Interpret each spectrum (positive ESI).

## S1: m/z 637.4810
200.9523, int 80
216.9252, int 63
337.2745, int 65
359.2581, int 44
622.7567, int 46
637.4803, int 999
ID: Best ion formula, uncertain: C39H66NaO5+. Observed at 670 s.

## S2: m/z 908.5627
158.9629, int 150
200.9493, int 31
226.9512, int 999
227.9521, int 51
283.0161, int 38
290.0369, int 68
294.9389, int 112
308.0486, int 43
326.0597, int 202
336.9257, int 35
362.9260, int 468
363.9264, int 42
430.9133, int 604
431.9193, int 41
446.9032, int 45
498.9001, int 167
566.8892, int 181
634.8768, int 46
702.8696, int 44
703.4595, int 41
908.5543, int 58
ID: The ion is C47H84NNaO12P+. Another ion of the same compound would help confirm this. Some main peaks are unassigned, so the spectrum may be mixed. Observed at 789 s.

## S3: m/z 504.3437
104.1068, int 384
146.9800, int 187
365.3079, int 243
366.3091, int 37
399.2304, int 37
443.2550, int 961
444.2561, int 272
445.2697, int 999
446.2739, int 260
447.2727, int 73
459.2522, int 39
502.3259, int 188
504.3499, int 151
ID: Losses from the precursor: C3H9N to 445.2697. Tentatively the lipid LPC O-16:0 (C24H52NO6P, [M+Na]+). Observed at 431 s.

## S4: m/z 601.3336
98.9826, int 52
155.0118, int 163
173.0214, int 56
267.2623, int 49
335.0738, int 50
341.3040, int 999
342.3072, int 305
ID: Probably LPI 18:0, C27H53O12P, as [M+H]+. Estimated probability 0.78. Observed at 441 s.

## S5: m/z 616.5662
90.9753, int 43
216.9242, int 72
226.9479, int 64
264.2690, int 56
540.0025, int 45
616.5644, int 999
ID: Reads as inorganic or metal-containing ion. Estimated probability 0.80. Observed at 781 s.

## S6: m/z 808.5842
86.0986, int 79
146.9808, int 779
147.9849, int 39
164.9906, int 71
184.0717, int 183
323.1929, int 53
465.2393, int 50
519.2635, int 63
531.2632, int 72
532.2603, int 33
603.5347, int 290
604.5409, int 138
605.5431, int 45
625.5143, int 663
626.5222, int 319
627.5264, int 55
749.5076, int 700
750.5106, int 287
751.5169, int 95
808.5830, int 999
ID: Losses from the precursor: C3H9N to 749.5076. C44H84NNaO8P+; most likely C44H84NO8P as [M+Na]+. No structure assigned. Class: Glycerophospholipids. Estimated probability 0.70. Observed at 489 s.

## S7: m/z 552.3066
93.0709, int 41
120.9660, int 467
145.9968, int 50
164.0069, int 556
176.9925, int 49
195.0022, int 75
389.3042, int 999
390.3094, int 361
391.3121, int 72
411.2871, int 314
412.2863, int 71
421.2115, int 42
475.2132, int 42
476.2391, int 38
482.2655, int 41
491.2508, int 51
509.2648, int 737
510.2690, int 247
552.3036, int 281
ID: Losses from the precursor: C2H8NO4P to 411.2871. Probably LPE 22:4, C27H48NO7P, as [M+Na]+. Estimated probability 0.89. Observed at 428 s.

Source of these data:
Source given for the study: food metagenome
Acquired on: maXis
Study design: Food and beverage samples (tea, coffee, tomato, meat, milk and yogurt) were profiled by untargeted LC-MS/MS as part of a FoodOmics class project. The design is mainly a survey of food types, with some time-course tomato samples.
Extract: ethanol
Method: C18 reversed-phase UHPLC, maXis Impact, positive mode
Material: turkey
Dataset: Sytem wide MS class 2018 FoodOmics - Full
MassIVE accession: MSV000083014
